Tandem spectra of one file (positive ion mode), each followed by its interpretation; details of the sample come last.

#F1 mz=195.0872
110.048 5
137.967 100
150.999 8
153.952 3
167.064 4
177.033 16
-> Tentative composition C8H11N4O2+. This scan alone may not settle the call. Some main peaks are unassigned, so the spectrum may be mixed. The spectrum may be mixed. Elutes at 8.5 min. Collision energy 35.

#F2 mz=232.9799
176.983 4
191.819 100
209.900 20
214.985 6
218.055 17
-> Likely inorganic or metal-containing ion. Elutes at 8.5 min. Collision energy 35.

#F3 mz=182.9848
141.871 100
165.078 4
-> Likely inorganic or metal-containing ion. The spectrum may be mixed. Elutes at 8.6 min. Collision energy 35.

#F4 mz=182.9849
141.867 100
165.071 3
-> Likely inorganic or metal-containing ion. Elutes at 8.6 min. Collision energy 35.

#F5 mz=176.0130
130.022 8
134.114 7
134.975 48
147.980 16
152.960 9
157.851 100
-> Likely inorganic or metal-containing ion. Elutes at 8.5 min. Collision energy 35.

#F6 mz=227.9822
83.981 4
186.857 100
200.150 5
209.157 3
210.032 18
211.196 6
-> Likely inorganic or metal-containing ion. This scan alone may not settle the call. Elutes at 8.8 min. Collision energy 35.

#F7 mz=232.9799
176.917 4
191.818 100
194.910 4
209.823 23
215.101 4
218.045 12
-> Likely inorganic or metal-containing ion. Elutes at 8.4 min. Collision energy 35.

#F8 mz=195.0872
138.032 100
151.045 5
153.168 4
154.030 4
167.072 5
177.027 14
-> Tentative composition C8H11N4O2+. This scan alone may not settle the call. Some main peaks are unassigned, so the spectrum may be mixed. Elutes at 8.6 min. Collision energy 35.

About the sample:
Listed for the study as a whole: Petroselinum crispum, blank sample
Instrument: LTQ-FT (Thermo Fisher Scientific)
Sample metadata: tissue: root; cultivar: Paramount; organism: Petroselinum crispum; treatment: cultivation shelf grown
Data set: LC-MS analysis of parsley
Repository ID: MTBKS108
